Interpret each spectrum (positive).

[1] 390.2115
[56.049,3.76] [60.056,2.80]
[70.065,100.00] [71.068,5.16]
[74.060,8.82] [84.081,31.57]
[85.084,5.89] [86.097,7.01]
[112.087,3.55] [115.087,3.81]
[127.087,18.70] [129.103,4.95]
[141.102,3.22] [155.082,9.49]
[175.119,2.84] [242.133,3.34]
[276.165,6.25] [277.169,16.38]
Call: By mass alone: 155.082 C7H11N2O2+, 127.087 C6H11N2O+, 86.097 C5H12N+, 84.081 C5H10N+, 74.060 C3H8NO+, 70.065 C4H8N+. The spectrum may be mixed. It comes off at 11.1 min. Energy setting: 50.

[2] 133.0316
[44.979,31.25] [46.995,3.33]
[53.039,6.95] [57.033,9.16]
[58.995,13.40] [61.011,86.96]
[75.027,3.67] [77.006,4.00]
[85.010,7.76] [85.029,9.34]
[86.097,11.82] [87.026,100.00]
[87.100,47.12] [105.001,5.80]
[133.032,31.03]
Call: Precursor loses CH2O2 to 87.026. By mass alone: 85.029 C4H5O2+, 57.033 C3H5O+, 53.039 C4H5+. The spectrum may be mixed. It comes off at 11.1 min. Energy setting: 50.

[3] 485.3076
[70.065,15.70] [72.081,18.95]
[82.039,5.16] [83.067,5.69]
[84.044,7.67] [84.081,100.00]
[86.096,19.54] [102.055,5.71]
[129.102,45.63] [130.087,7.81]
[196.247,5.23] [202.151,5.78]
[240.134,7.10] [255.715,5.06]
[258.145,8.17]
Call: Tentative composition C22H41N6O6+. Confidence 0.85. It comes off at 11.1 min. Energy setting: 50.
Peak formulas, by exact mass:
70.065 C4H8N+
72.081 C4H10N+
84.044 C4H6NO+
84.081 C5H10N+
86.096 C5H12N+
102.055 C4H8NO2+
129.102 C6H13N2O+
130.087 C6H12NO2+
240.134 C11H18N3O3+
258.145 C11H20N3O4+

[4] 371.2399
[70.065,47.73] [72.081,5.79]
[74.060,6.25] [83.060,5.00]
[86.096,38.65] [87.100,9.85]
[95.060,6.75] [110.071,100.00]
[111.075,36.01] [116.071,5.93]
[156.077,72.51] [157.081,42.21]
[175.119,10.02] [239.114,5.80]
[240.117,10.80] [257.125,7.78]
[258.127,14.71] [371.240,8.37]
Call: Tentative composition C16H31N6O4+. Confidence 0.53. The spectrum may be mixed. It comes off at 11.1 min. Energy setting: 50.
Peak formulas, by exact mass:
70.065 C4H8N+
72.081 C4H10N+
74.060 C3H8NO+
83.060 C4H7N2+
86.096 C5H12N+
95.060 C5H7N2+
110.071 C5H8N3+
116.071 C5H10NO2+
156.077 C6H10N3O2+
175.119 C6H15N4O2+
239.114 C10H15N4O3+
257.125 C10H17N4O4+
371.240 C16H31N6O4+ (precursor)

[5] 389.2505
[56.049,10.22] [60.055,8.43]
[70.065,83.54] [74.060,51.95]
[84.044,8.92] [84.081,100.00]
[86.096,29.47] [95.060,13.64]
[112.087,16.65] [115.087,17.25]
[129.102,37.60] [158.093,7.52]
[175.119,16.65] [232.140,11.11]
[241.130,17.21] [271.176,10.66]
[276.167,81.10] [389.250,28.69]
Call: Tentatively threonylisoleucylarginine, CCC(C)C(NC(=O)C(N)C(C)O)C(=O)NC(CCCN=C(N)N)C(=O)O or a related isomer (C16H32N6O5, [M+H]+). Likely class: Polypeptides. Confidence 0.51. It comes off at 11.1 min. Energy setting: 50.
Peak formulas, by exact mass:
56.049 C3H6N+
70.065 C4H8N+
74.060 C3H8NO+
84.044 C4H6NO+
84.081 C5H10N+
86.096 C5H12N+
95.060 C5H7N2+
112.087 C5H10N3+
115.087 C5H11N2O+
129.102 C6H13N2O+
158.093 C6H12N3O2+
175.119 C6H15N4O2+
232.140 C8H18N5O3+
241.130 C10H17N4O3+
271.176 C12H23N4O3+
276.167 C10H22N5O4+
389.250 C16H33N6O5+ (precursor)

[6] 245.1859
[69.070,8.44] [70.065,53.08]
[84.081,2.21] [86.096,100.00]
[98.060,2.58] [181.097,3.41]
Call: Tentatively H-Leu-Ile-OH, CCC(C)C(NC(=O)C(N)CC(C)C)C(=O)O or a related isomer (C12H24N2O3, [M+H]+). Likely class: Carboxylic acids and derivatives. Confidence 0.57. It comes off at 11.1 min. Energy setting: 50.
Peak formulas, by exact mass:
69.070 C5H9+
70.065 C4H8N+
86.096 C5H12N+

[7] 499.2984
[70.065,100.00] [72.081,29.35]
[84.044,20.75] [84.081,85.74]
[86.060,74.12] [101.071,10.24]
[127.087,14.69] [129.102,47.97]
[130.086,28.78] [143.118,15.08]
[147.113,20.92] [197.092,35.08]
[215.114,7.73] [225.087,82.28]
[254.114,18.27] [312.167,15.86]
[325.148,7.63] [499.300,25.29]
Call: Likely formula C21H38N8O6 ([M+H]+, ion C21H39N8O6+). A better scan would help confirm this. Confidence 0.91. The spectrum may be mixed. It comes off at 11.1 min. Energy setting: 50.
Peak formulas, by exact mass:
70.065 C4H8N+
72.081 C4H10N+
84.044 C4H6NO+
84.081 C5H10N+
86.060 C4H8NO+
101.071 C4H9N2O+
127.087 C6H11N2O+
129.102 C6H13N2O+
130.086 C6H12NO2+
143.118 C7H15N2O+
147.113 C6H15N2O2+
197.092 C9H13N2O3+
215.114 C8H15N4O3+
225.087 C10H13N2O4+
312.167 C13H22N5O4+
499.300 C21H39N8O6+ (precursor)

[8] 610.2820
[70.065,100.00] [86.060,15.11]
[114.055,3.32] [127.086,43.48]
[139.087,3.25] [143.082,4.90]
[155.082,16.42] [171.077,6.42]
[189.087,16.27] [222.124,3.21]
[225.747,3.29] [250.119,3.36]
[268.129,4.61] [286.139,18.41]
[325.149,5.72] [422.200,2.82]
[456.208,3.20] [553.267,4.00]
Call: Tentatively NCC(=O)N1CCCC1C(=O)N1CC(O)CC1C(=O)NCC(=O)N1CCCC1C(=O)N1CC(O)CC1C(=O)NCC(=O)O or a related isomer (C26H39N7O10, [M+H]+). Likely class: Carboxylic acids and derivatives. Confidence 0.56. It comes off at 11.1 min. Energy setting: 50.
Peak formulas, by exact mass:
70.065 C4H8N+
86.060 C4H8NO+
127.086 C6H11N2O+
143.082 C6H11N2O2+
155.082 C7H11N2O2+
171.077 C7H11N2O3+
189.087 C7H13N2O4+
268.129 C12H18N3O4+
286.139 C12H20N3O5+
325.149 C13H25O9+
Possible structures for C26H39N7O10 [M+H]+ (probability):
56% NCC(=O)N1CCCC1C(=O)N1CC(O)CC1C(=O)NCC(=O)N1CCCC1C(=O)N1CC(O)CC1C(=O)NCC(=O)O
44% other

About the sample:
Organism or sample type: Escherichia coli
MS platform: Thermo Orbitrap Exploris 240
Strain: clinical isolate
Material: culture supernatant
Dose: 4x MIC
Time: 2 h
Dataset: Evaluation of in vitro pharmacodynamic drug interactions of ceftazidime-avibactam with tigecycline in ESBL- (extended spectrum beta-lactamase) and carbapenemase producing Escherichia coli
